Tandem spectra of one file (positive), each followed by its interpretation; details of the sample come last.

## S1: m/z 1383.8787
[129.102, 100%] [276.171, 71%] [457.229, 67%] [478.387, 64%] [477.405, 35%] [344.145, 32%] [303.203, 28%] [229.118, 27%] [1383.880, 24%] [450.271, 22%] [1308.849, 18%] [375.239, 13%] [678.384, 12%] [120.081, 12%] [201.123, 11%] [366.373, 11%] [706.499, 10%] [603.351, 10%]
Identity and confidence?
Mass differences fit C2H5NO2 to 1308.849. Low-mass fragments fit 120.081 C8H10N+. Formula: undetermined. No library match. tR 7.9 min.

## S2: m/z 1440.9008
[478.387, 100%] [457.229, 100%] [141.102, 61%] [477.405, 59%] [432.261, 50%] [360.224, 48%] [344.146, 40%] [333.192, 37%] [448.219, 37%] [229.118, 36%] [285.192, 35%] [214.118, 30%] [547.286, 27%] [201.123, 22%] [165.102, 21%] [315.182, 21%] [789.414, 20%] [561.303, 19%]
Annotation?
Low-mass fragments fit 165.102 C9H13N2O+. Formula: undetermined. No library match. tR 7.9 min.

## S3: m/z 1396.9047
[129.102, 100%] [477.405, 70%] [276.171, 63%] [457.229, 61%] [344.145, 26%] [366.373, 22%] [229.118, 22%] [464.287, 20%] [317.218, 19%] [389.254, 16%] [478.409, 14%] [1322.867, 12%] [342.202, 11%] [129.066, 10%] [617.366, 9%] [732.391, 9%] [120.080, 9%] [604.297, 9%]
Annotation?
Low-mass fragments fit 129.066 C5H9N2O2+, 120.080 C8H10N+. Formula: undetermined. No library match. tR 7.9 min.

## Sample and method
Organism: Streptomyces sp.
Mass spectrometer: Q Exactive
Medium: ISP-2 agar
Method: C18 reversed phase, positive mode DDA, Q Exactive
Time: 14 days
Material: culture extract
Extract: methanol
Data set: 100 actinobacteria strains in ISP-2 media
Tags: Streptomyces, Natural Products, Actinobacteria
